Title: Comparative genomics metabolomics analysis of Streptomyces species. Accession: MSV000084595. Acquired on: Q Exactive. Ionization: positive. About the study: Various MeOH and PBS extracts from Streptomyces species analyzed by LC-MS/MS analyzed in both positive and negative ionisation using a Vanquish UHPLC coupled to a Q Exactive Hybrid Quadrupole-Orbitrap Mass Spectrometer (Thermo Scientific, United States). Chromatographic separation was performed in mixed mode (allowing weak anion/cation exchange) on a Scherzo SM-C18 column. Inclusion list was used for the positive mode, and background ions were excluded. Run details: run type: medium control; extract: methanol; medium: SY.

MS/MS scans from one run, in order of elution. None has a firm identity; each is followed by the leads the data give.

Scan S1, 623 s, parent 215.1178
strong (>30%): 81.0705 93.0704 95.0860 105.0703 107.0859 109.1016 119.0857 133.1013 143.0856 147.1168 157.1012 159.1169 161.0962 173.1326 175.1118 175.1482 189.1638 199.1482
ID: Tentative composition C13H15N2O+.
Assigned peaks: 81.0705: C6H9+; 93.0704: C7H9+; 95.0860: C7H11+; 105.0703: C8H9+; 107.0859: C8H11+; 119.0857: C9H11+ loss of C4H4N2O; 133.1013: C10H13+ loss of C3H2N2O; 143.0856: C11H11+ loss of C2H4N2O; 147.1168: C11H15+ loss of C2N2O; 157.1012: C12H13+ loss of CH2N2O; 159.1169: C12H15+ loss of CN2O; 161.0962: C11H13O+ loss of C2H2N2; 175.1118: C12H15O+ loss of CN2

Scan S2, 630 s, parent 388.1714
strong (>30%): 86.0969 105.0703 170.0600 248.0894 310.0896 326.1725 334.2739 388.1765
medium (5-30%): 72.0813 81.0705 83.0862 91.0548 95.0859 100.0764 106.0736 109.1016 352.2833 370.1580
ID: By mass alone: 109.1016 C8H13+, 105.0703 C8H9+, 100.0764 C5H10NO+, 95.0859 C7H11+, 91.0548 C7H7+, 86.0969 C5H12N+, 83.0862 C6H11+, 81.0705 C6H9+, 72.0813 C4H10N+. Possible markers: 91.0548 (benzyl or tropylium), 86.0969 (leucine or isoleucine immonium).

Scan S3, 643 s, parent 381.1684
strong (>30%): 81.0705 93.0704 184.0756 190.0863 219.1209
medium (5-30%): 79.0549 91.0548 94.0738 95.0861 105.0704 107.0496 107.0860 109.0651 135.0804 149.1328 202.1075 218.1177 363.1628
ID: By mass alone: 149.1328 C11H17+, 135.0804 C9H11O+, 109.0651 C7H9O+, 107.0860 C8H11+, 107.0496 C7H7O+, 105.0704 C8H9+, 95.0861 C7H11+, 93.0704 C7H9+, 91.0548 C7H7+, 81.0705 C6H9+, 79.0549 C6H7+. Possible markers: 91.0548 (benzyl or tropylium). Candidate ion formulas, none certain: C15H29N2O7S+, score 0.42.

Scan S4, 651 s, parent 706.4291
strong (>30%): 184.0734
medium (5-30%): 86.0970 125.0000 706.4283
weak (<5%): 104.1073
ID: Tentative composition C35H65NO11P+.
Assigned peaks: 86.0970: C5H12N+; 125.0000: C2H6O4P+; 184.0734: C5H15NO4P+; 706.4283: C35H65NO11P+ (precursor)

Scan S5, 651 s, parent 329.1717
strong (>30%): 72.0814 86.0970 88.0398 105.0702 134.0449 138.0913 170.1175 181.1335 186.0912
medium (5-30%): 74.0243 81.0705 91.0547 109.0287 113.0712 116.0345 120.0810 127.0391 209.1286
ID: By mass alone: 138.0913 C8H12NO+, 127.0391 C6H7O3+, 120.0810 C8H10N+, 116.0345 C4H6NO3+, 113.0712 C5H9N2O+, 109.0287 C6H5O2+, 105.0702 C8H9+, 91.0547 C7H7+, 88.0398 C3H6NO2+, 86.0970 C5H12N+, 81.0705 C6H9+, 74.0243 C2H4NO2+, 72.0814 C4H10N+. Possible markers: 120.0810 (phenylalanine immonium), 86.0970 (leucine or isoleucine immonium). Candidate ion formulas, none certain: C15H25N2O6+, score 0.09.

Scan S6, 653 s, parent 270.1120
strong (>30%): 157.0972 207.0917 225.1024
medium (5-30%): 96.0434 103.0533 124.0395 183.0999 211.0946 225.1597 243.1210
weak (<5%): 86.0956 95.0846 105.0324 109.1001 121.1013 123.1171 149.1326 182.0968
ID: By mass alone: 124.0395 C6H6NO2+.

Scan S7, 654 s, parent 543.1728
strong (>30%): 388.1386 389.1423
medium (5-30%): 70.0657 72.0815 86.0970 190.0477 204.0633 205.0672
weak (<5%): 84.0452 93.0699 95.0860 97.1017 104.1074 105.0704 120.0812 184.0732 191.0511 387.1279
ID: By mass alone: 86.0970 C5H12N+, 72.0815 C4H10N+, 70.0657 C4H8N+.

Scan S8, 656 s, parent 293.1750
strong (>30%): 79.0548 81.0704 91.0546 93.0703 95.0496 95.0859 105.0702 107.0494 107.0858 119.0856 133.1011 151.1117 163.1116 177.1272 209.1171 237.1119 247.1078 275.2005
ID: Tentative composition C17H25O4+. This ion alone may not settle the call.
Assigned peaks: 79.0548: C6H7+; 81.0704: C6H9+; 91.0546: C7H7+; 93.0703: C7H9+; 95.0496: C6H7O+; 95.0859: C7H11+; 105.0702: C8H9+; 107.0494: C7H7O+; 107.0858: C8H11+; 119.0856: C9H11+; 133.1011: C10H13+; 151.1117: C10H15O+; 163.1116: C11H15O+; 177.1272: C12H17O+; 209.1171: C12H17O3+ loss of C5H8O; 237.1119: C13H17O4+ loss of C4H8

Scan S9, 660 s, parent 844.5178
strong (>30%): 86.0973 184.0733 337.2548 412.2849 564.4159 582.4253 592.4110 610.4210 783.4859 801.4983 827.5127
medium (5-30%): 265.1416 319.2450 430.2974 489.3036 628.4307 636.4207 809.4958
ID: No annotation.

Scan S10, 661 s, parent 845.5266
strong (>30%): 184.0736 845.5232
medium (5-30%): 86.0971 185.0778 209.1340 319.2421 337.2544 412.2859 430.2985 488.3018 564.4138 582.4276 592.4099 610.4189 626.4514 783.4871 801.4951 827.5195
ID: Mass differences fit H2O to 827.5195. By mass alone: 86.0971 C5H12N+.

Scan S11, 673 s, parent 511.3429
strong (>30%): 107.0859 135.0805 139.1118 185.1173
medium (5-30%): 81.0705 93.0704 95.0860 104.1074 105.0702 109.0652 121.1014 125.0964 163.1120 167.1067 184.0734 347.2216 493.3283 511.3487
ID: By mass alone: 163.1120 C11H15O+, 139.1118 C9H15O+, 135.0805 C9H11O+, 125.0964 C8H13O+, 121.1014 C9H13+, 109.0652 C7H9O+, 107.0859 C8H11+, 105.0702 C8H9+, 104.1074 C5H14NO+, 95.0860 C7H11+, 93.0704 C7H9+, 81.0705 C6H9+.

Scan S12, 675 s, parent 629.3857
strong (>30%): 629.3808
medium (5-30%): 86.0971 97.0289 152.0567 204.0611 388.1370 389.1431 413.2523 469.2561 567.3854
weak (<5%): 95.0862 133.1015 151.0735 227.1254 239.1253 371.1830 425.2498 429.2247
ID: By mass alone: 133.1015 C10H13+, 97.0289 C5H5O2+, 95.0862 C7H11+, 86.0971 C5H12N+. Possible markers: 86.0971 (leucine or isoleucine immonium).

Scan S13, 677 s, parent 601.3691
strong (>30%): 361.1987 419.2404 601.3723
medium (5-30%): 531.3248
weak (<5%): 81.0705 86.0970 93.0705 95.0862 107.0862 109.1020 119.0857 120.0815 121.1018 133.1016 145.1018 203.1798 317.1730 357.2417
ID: Ion C33H54NaO8+, likely [M+Na]+ of C33H54O8; structure open.
Assigned peaks: 93.0705: C7H9+; 95.0862: C7H11+; 133.1016: C10H13+; 317.1730: C17H26NaO4+; 361.1987: C19H30NaO5+; 419.2404: C22H36NaO6+; 601.3723: C33H54NaO8+ (precursor)

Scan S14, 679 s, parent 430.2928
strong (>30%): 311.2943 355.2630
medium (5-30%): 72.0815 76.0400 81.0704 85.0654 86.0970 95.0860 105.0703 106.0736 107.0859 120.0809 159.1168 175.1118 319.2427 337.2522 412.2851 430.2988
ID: By mass alone: 159.1168 C12H15+, 120.0809 C8H10N+, 107.0859 C8H11+, 105.0703 C8H9+, 95.0860 C7H11+, 86.0970 C5H12N+, 85.0654 C5H9O+, 81.0704 C6H9+, 76.0400 C2H6NO2+, 72.0815 C4H10N+. Candidate ion formulas, none certain: C24H41NNaO4+, score 0.09.

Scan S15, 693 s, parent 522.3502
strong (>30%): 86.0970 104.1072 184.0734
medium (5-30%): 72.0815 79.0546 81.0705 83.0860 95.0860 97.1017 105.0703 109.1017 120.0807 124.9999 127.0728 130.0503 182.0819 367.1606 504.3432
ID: By mass alone: 130.0503 C5H8NO3+, 120.0807 C8H10N+, 109.1017 C8H13+, 105.0703 C8H9+, 104.1072 C5H14NO+, 97.1017 C7H13+, 95.0860 C7H11+, 86.0970 C5H12N+, 83.0860 C6H11+, 81.0705 C6H9+, 79.0546 C6H7+, 72.0815 C4H10N+. Possible markers: 104.1072 (choline).

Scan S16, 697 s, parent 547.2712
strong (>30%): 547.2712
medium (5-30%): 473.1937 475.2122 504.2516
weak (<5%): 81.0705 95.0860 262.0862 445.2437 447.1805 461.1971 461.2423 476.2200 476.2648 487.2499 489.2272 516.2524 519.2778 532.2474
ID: Mass differences fit CO to 519.2778, C2H4O2 to 487.2499. By mass alone: 95.0860 C7H11+, 81.0705 C6H9+.

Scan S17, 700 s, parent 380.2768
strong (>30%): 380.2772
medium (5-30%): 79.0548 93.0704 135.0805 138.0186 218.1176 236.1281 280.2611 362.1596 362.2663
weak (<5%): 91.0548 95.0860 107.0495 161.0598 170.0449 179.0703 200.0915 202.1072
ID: Mass differences fit H2O to 362.2663. By mass alone: 135.0805 C9H11O+, 107.0495 C7H7O+, 95.0860 C7H11+, 93.0704 C7H9+, 91.0548 C7H7+, 79.0548 C6H7+. Possible markers: 91.0548 (benzyl or tropylium).

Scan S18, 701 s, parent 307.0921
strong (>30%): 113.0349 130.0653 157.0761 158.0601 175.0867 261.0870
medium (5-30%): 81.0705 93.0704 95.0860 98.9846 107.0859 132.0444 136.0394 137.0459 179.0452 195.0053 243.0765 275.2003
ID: Tentative composition C14H15N2O6+. This spectrum alone may not be enough to confirm it.
Assigned peaks: 81.0705: C6H9+; 93.0704: C7H9+; 95.0860: C7H11+; 107.0859: C8H11+; 113.0349: C4H5N2O2+; 130.0653: C9H8N+; 132.0444: C8H6NO+; 136.0394: C7H6NO2+; 157.0761: C10H9N2+; 158.0601: C10H8NO+; 175.0867: C10H11N2O+; 179.0452: C8H7N2O3+; 243.0765: C13H11N2O3+ loss of CH2O2 + H2O; 261.0870: C13H13N2O4+ loss of CH2O2

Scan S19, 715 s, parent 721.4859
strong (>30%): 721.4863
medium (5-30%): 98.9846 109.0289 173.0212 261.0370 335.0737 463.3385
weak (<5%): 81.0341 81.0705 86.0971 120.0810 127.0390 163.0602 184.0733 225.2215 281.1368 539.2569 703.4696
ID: By mass alone: 127.0390 C6H7O3+, 120.0810 C8H10N+, 109.0289 C6H5O2+, 86.0971 C5H12N+, 81.0705 C6H9+, 81.0341 C5H5O+.

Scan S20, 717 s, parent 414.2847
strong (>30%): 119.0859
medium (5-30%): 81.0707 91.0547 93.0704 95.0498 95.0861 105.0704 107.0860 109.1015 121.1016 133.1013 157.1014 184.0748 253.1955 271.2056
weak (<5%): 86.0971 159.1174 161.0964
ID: Tentative composition C22H40NO6+.
Assigned peaks: 81.0707: C6H9+; 91.0547: C7H7+; 93.0704: C7H9+; 95.0498: C6H7O+; 95.0861: C7H11+; 105.0704: C8H9+; 107.0860: C8H11+; 109.1015: C8H13+; 119.0859: C9H11+; 121.1016: C9H13+; 133.1013: C10H13+; 157.1014: C12H13+; 159.1174: C12H15+; 161.0964: C11H13O+; 253.1955: C19H25+; 271.2056: C19H27O+

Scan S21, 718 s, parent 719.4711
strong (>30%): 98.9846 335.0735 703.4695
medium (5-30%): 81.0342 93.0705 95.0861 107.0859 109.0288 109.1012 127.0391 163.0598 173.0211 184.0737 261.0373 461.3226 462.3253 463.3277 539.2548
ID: By mass alone: 127.0391 C6H7O3+, 109.1012 C8H13+, 109.0288 C6H5O2+, 107.0859 C8H11+, 95.0861 C7H11+, 93.0705 C7H9+, 81.0342 C5H5O+.

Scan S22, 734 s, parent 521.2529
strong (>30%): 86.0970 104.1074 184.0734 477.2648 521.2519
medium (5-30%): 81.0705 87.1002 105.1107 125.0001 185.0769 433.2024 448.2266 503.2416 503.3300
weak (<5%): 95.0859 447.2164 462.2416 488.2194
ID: Mass differences fit CO2 to 477.2648. By mass alone: 104.1074 C5H14NO+, 86.0970 C5H12N+, 81.0705 C6H9+. Possible markers: 104.1074 (choline).

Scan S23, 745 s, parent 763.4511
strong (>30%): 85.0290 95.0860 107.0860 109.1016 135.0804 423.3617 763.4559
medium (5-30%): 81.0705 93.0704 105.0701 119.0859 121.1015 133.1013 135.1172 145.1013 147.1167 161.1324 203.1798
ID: By mass alone: 161.1324 C12H17+, 147.1167 C11H15+, 145.1013 C11H13+, 135.1172 C10H15+, 135.0804 C9H11O+, 133.1013 C10H13+, 121.1015 C9H13+, 119.0859 C9H11+, 109.1016 C8H13+, 107.0860 C8H11+, 105.0701 C8H9+, 95.0860 C7H11+, 93.0704 C7H9+, 85.0290 C4H5O2+, 81.0705 C6H9+.

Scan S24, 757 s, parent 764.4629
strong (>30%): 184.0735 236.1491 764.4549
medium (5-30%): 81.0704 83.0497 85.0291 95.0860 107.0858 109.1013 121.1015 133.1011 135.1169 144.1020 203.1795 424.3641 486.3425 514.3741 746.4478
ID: By mass alone: 144.1020 C7H14NO2+, 135.1169 C10H15+, 133.1011 C10H13+, 121.1015 C9H13+, 109.1013 C8H13+, 107.0858 C8H11+, 95.0860 C7H11+, 85.0291 C4H5O2+, 83.0497 C5H7O+, 81.0704 C6H9+.

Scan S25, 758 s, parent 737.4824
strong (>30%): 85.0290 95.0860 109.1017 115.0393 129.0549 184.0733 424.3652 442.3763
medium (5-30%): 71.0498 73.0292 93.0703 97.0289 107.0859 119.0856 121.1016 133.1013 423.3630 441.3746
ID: By mass alone: 133.1013 C10H13+, 129.0549 C6H9O3+, 121.1016 C9H13+, 119.0856 C9H11+, 115.0393 C5H7O3+, 109.1017 C8H13+, 107.0859 C8H11+, 97.0289 C5H5O2+, 95.0860 C7H11+, 93.0703 C7H9+, 85.0290 C4H5O2+, 71.0498 C4H7O+.
